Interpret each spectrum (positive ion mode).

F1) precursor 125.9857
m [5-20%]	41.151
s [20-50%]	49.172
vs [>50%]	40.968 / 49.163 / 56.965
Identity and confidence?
Reads as inorganic or metal-containing ion. A better scan would help confirm this. Confidence 0.78. Retention time: 10.8 min.

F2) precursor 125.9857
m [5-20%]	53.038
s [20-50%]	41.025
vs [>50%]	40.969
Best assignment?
Reads as inorganic or metal-containing ion. A better scan would help confirm this. Confidence 0.78. Retention time: 10.8 min.

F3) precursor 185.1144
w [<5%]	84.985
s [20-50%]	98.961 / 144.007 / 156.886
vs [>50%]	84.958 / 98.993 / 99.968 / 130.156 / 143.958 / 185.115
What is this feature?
Reads as inorganic or metal-containing ion. A better scan would help confirm this. Confidence 0.78. Retention time: 11.0 min.

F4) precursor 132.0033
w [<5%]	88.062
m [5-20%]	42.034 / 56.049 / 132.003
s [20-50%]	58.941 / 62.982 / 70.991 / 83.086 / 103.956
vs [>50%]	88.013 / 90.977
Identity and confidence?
Reads as salt cluster ion (C3H4NO2Na2+). A better scan would help confirm this. Confidence 0.95. Retention time: 11.1 min.

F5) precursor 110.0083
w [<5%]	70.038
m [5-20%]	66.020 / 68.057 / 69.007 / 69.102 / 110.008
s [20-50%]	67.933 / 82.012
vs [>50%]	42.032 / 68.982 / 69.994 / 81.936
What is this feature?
Reads as inorganic or metal-containing ion. A better scan would help confirm this. Confidence 0.78. Retention time: 11.1 min.

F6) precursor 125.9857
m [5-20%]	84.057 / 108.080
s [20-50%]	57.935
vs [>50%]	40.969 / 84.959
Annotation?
Reads as inorganic or metal-containing ion. A better scan would help confirm this. Confidence 0.78. Retention time: 11.2 min.

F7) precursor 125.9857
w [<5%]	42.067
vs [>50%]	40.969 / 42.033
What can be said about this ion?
Reads as inorganic or metal-containing ion. A better scan would help confirm this. Confidence 0.78. Retention time: 11.4 min.

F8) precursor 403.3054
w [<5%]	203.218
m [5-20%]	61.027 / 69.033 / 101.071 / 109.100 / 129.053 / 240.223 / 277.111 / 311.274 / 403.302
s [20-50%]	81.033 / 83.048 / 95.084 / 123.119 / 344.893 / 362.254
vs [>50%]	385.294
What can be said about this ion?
Tentatively Span 40, CCCCCCCCCCCCCCCC(=O)OCC(O)C1OCC(O)C1O or a related isomer (C22H42O6, [M+H]+). Confidence 0.55. Retention time: 11.5 min.
Annotated peaks: 69.033 = C4H5O+; 81.033 = C5H5O+; 83.048 = C5H7O+; 95.084 = C7H11+; 109.100 = C8H13+; 385.294 = C22H41O5+ (H2O lost); 403.302 = precursor
Possible structures for C22H42O6 [M+H]+ (probability): Span 40, CCCCCCCCCCCCCCCC(=O)OCC(O)C1OCC(O)C1O, p=23%; CC(C)CCCCCCCCCCCCC(=O)OC(CO)C1OCC(O)C1O, p=9%; CCCCCCCCCCCCCCCC(=O)OC(CO)C1OCC(O)C1O, p=6%; (3-carboxyoxy-2-hydroxypropyl) octadecanoate, CCCCCCCCCCCCCCCCCC(=O)OCC(O)COC(=O)O, p=5%; [1-(2,3-dihydroxypropoxy)-1-oxopropan-2-yl] hexadecanoate, CCCCCCCCCCCCCCCC(=O)OC(C)C(=O)OCC(O)CO, p=4%; something else, p=53%

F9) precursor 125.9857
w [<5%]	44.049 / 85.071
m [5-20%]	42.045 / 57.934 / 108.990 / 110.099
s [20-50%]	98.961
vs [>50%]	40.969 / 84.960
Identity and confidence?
Reads as inorganic or metal-containing ion. A better scan would help confirm this. Confidence 0.78. Retention time: 11.6 min.

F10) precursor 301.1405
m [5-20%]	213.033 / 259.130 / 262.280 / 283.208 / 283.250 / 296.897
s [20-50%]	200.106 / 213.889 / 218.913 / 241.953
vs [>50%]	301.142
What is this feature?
Tentative composition C16H22NaO4+. A better scan would help confirm this. Retention time: 11.7 min.

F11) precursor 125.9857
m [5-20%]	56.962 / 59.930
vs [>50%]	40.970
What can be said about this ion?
Reads as inorganic or metal-containing ion. A better scan would help confirm this. Confidence 0.78. Retention time: 11.7 min.

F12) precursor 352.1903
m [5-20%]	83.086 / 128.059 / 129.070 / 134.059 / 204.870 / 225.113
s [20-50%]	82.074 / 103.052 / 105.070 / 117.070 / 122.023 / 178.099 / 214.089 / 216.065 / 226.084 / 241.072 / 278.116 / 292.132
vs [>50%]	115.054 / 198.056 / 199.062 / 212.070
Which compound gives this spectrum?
Tentative composition C22H26NO3+. Confidence 0.55. Retention time: 11.7 min.
Annotated peaks: 83.086 = C6H11+; 105.070 = C8H9+; 115.054 = C9H7+; 117.070 = C9H9+; 122.023 = C6H4NO2+; 129.070 = C10H9+; 134.059 = C8H8NO+; 178.099 = C11H14O2+•; 199.062 = C12H9NO2+•; 212.070 = C13H10NO2+ (C9H16O lost); 216.065 = C12H10NO3+ (C10H16 lost); 225.113 = C15H15NO+•; 241.072 = C14H11NO3+•; 278.116 = C18H16NO2+ (C4H10O lost); 292.132 = C19H18NO2+ (C3H8O lost)

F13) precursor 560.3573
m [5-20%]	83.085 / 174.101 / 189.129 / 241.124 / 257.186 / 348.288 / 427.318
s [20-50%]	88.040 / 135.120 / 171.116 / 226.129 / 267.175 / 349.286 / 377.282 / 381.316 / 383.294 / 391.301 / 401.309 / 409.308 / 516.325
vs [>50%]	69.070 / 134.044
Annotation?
Tentative composition C32H50NO7+. Confidence 0.53. Retention time: 11.9 min.
Annotated peaks: 69.070 = C5H9+; 83.085 = C6H11+; 88.040 = C3H6NO2+; 134.044 = C4H8NO4+; 171.116 = C13H15+; 226.129 = C8H20NO6+; 348.288 = C22H38NO2+; 377.282 = C27H37O+ (C5H13NO6 lost); 381.316 = C27H41O+ (C5H9NO6 lost); 383.294 = C26H39O2+ (C6H11NO5 lost); 409.308 = C28H41O2+ (C4H9NO5 lost); 427.318 = C28H43O3+ (C4H7NO4 lost)

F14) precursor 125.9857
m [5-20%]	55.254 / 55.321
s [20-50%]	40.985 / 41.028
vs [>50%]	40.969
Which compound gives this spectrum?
Reads as inorganic or metal-containing ion. A better scan would help confirm this. Confidence 0.78. Retention time: 11.9 min.

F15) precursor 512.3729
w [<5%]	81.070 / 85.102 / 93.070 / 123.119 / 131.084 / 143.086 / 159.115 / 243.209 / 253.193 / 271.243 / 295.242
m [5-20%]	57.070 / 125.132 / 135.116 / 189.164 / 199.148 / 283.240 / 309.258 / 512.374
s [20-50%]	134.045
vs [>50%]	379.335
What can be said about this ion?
Likely 1-(ergostan-3beta-yl)-aspartate, CC(C)C(C)C=CC(C)C1CCC2C3=CC=C4CC(OC(=O)C(N)CC(=O)O)CCC4(C)C3CCC21C (C32H49NO4, [M+H]+). Likely class: Steroids and steroid derivatives. Confidence 0.70. Retention time: 12.0 min.
Annotated peaks: 57.070 = C4H9+; 125.132 = C9H17+; 134.045 = C4H8NO4+; 135.116 = C10H15+; 189.164 = C14H21+; 199.148 = C15H19+; 283.240 = C21H31+; 309.258 = C23H33+; 379.335 = C28H43+ (C4H7NO4 lost); 512.374 = precursor
Possible structures for C32H49NO4 [M+H]+ (probability): 1-(ergostan-3beta-yl)-aspartate, CC(C)C(C)C=CC(C)C1CCC2C3=CC=C4CC(OC(=O)C(N)CC(=O)O)CCC4(C)C3CCC21C, p=70%; something else, p=30%

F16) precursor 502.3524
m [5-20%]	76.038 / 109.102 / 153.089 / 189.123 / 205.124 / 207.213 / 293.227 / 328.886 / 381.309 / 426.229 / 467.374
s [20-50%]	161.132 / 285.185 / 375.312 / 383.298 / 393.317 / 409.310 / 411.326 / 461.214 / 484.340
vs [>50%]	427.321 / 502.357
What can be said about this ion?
Losses from the precursor: H2O to 484.340, C2H5NO2 to 427.321. By mass alone: 161.132 C12H17+, 109.102 C8H13+. Formula: undetermined. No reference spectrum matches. Retention time: 12.0 min.

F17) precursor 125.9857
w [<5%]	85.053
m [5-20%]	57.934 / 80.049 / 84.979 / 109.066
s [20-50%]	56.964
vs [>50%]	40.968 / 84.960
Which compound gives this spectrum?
Reads as inorganic or metal-containing ion. Confidence 0.80. Retention time: 12.1 min.

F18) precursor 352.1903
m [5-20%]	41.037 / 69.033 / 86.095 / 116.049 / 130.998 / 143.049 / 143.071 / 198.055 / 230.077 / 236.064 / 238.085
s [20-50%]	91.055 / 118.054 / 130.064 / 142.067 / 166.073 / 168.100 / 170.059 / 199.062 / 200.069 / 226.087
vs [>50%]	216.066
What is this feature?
Tentative composition C22H26NO3+. Retention time: 12.2 min.

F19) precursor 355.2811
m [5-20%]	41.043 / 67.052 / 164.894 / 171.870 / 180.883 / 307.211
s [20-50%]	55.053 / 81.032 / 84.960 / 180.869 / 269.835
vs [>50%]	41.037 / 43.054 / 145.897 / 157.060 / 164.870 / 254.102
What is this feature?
By mass alone: 43.054 C3H7+. Formula: undetermined. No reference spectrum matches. Retention time: 12.3 min.

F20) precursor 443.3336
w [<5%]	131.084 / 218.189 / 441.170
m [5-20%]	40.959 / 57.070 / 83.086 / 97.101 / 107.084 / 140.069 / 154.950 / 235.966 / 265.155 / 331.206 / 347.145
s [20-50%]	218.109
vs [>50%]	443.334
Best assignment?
By mass alone: 97.101 C7H13+, 83.086 C6H11+, 57.070 C4H9+. Formula: undetermined. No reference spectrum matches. Retention time: 12.4 min.

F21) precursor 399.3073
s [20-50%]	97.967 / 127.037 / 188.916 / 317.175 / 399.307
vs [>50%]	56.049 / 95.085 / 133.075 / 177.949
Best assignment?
By mass alone: 95.085 C7H11+, 56.049 C3H6N+. Formula: undetermined. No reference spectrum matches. Retention time: 12.4 min.

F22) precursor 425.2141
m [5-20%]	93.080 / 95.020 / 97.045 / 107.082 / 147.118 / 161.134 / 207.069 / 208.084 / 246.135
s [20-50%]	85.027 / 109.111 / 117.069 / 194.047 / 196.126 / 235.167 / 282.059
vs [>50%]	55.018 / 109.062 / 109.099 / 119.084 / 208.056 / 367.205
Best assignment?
Tentative composition C20H34NaO8+. Confidence 0.55. Retention time: 12.4 min.
Annotated peaks: 55.018 = C3H3O+; 85.027 = C4H5O2+; 109.062 = C5H10NaO+; 117.069 = C9H9+; 235.167 = C13H24NaO2+ (C7H10O6 lost)

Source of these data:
Species: Aspergillus section Flavi
MS platform: Agilent Quadrupole Time-of-Flight LC/MS
Study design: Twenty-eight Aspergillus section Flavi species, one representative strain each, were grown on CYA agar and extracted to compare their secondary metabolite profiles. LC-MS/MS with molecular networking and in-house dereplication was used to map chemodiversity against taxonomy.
Medium: Czapek yeast agar (CYA)
Material: agar culture plugs
Extract: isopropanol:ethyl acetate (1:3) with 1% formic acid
Time: 7 days
Data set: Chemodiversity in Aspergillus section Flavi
